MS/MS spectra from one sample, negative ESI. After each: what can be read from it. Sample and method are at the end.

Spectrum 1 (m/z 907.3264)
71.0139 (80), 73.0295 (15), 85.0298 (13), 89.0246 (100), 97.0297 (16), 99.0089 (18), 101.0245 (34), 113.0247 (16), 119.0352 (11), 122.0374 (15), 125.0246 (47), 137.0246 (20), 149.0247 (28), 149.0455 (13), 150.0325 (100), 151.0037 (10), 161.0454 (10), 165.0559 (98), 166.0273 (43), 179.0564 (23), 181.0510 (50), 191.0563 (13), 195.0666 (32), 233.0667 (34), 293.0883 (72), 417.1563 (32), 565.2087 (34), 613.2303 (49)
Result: Small ions: 149.0455 C5H9O5-, 125.0246 C6H5O3-, 119.0352 C4H7O4-, 113.0247 C5H5O3-, 101.0245 C4H5O3-, 99.0089 C4H3O3-, 97.0297 C5H5O2-, 89.0246 C3H5O3-, 85.0298 C4H5O2-, 73.0295 C3H5O2-, 71.0139 C3H3O2-. Formula: undetermined. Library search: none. Energy setting: 27.5.

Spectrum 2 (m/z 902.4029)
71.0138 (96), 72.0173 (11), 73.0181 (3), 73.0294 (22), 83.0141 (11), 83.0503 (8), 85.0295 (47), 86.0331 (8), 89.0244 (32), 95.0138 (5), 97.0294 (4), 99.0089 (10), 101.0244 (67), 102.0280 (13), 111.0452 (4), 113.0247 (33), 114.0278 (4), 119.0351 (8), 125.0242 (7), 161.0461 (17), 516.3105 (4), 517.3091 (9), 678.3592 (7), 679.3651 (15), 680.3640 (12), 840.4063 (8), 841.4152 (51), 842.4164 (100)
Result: Small ions: 161.0461 C6H9O5-, 125.0242 C6H5O3-, 119.0351 C4H7O4-, 113.0247 C5H5O3-, 101.0244 C4H5O3-, 99.0089 C4H3O3-, 89.0244 C3H5O3-, 85.0295 C4H5O2-, 83.0503 C5H7O-, 83.0141 C4H3O2-, 73.0294 C3H5O2-, 71.0138 C3H3O2-. Formula: undetermined. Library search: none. Energy setting: 27.5.

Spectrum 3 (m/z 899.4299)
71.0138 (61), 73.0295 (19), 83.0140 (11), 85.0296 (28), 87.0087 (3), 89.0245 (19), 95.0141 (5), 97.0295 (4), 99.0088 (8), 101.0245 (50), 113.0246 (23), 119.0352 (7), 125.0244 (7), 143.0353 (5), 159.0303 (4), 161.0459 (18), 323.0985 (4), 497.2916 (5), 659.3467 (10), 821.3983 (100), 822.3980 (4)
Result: Small ions: 161.0459 C6H9O5-, 125.0244 C6H5O3-, 119.0352 C4H7O4-, 113.0246 C5H5O3-, 101.0245 C4H5O3-, 99.0088 C4H3O3-, 95.0141 C5H3O2-, 89.0245 C3H5O3-, 85.0296 C4H5O2-, 83.0140 C4H3O2-, 73.0295 C3H5O2-, 71.0138 C3H3O2-. Formula: undetermined. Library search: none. Energy setting: 27.5.

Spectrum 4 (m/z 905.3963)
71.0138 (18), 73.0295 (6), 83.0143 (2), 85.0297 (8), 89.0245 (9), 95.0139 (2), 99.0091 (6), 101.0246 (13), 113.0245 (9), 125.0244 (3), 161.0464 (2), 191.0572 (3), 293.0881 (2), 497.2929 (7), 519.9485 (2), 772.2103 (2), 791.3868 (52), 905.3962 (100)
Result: Small ions: 125.0244 C6H5O3-, 113.0245 C5H5O3-, 101.0246 C4H5O3-, 99.0091 C4H3O3-, 89.0245 C3H5O3-, 85.0297 C4H5O2-, 73.0295 C3H5O2-, 71.0138 C3H3O2-. Formula: undetermined. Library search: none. Energy setting: 27.5.

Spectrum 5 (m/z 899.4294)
71.0138 (57, C3H3O2-), 73.0295 (21, C3H5O2-), 81.0348 (3), 83.0139 (11, C4H3O2-), 83.0502 (6, C5H7O-), 85.0295 (35, C4H5O2-), 87.0090 (4), 89.0245 (21, C3H5O3-), 95.0139 (5, C5H3O2-), 97.0298 (4), 99.0089 (8, C4H3O3-), 101.0245 (46, C4H5O3-), 111.0454 (5, C6H7O2-), 113.0246 (29, C5H5O3-), 119.0351 (8, C4H7O4-), 125.0246 (7, C6H5O3-), 143.0349 (5, C6H7O4-), 159.0301 (4), 161.0457 (17, C6H9O5-), 323.0992 (5, C12H19O10-), 515.3014 (10, C30H43O7-), 677.3566 (17, C36H53O12-), 839.4082 (100, C42H63O17- loss of C2H4O2)
Result: [M+CH3COO]- of C42H64O17; probably COC1CC(OC2CCC3(C)C(CCC45CCC(C6=CC(=O)OC6)C(C)(CCC43)C5=O)C2)OC(C)C1OC1OC(COC2OC(CO)C(O)C(O)C2O)C(O)C(O)C1O or a near isomer. Energy setting: 27.5.

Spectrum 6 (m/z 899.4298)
69.0347 (23, C4H5O-), 71.0139 (49, C3H3O2-), 73.0295 (16, C3H5O2-), 79.0556 (4), 81.0347 (8, C5H5O-), 83.0140 (14, C4H3O2-), 85.0297 (26, C4H5O2-), 89.0245 (15, C3H5O3-), 95.0141 (5, C5H3O2-), 95.0504 (18, C6H7O-), 97.0296 (37, C5H5O2-), 99.0088 (6, C4H3O3-), 101.0245 (40, C4H5O3-), 108.0219 (21, C6H4O2-•), 113.0246 (21, C5H5O3-), 119.0352 (5, C4H7O4-), 123.0453 (77, C7H7O2-), 125.0245 (100, C6H5O3-), 161.0455 (15, C6H9O5-), 323.0991 (5, C12H19O10-), 713.3773 (48, C36H57O14- loss of C8H10O5), 715.3558 (54, C35H55O15- loss of C9H12O4), 839.4100 (25, C42H63O17- loss of C2H4O2)
Result: Tentative composition C44H67O19-. Class: Steroids and steroid derivatives. Energy setting: 27.5.

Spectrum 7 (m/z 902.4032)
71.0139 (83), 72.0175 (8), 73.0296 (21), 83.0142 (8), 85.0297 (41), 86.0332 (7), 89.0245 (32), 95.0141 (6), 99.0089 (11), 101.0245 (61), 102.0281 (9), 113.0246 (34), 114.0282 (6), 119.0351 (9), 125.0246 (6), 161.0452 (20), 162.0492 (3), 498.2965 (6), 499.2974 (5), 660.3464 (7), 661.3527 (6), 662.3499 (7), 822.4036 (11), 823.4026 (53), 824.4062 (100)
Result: Small ions: 125.0246 C6H5O3-, 119.0351 C4H7O4-, 113.0246 C5H5O3-, 101.0245 C4H5O3-, 99.0089 C4H3O3-, 95.0141 C5H3O2-, 89.0245 C3H5O3-, 85.0297 C4H5O2-, 83.0142 C4H3O2-, 73.0296 C3H5O2-, 71.0139 C3H3O2-. Formula: undetermined. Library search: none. Energy setting: 27.5.

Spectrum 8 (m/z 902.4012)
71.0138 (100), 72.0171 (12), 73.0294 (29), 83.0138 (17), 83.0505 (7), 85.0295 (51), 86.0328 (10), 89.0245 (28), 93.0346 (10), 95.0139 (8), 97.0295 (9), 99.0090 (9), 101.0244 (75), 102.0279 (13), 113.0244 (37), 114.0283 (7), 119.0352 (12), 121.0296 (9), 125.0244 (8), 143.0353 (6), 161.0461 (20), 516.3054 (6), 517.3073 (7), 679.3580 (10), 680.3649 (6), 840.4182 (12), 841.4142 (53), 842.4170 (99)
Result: Small ions: 161.0461 C6H9O5-, 143.0353 C6H7O4-, 125.0244 C6H5O3-, 119.0352 C4H7O4-, 113.0244 C5H5O3-, 101.0244 C4H5O3-, 99.0090 C4H3O3-, 97.0295 C5H5O2-, 95.0139 C5H3O2-, 93.0346 C6H5O-, 89.0245 C3H5O3-, 85.0295 C4H5O2-, 83.0505 C5H7O-, 83.0138 C4H3O2-, 73.0294 C3H5O2-, 71.0138 C3H3O2-. Formula: undetermined. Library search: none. Energy setting: 27.5.

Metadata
Source given for the study: Crataegus pinnatifida
Instrument: Q Exactive
Data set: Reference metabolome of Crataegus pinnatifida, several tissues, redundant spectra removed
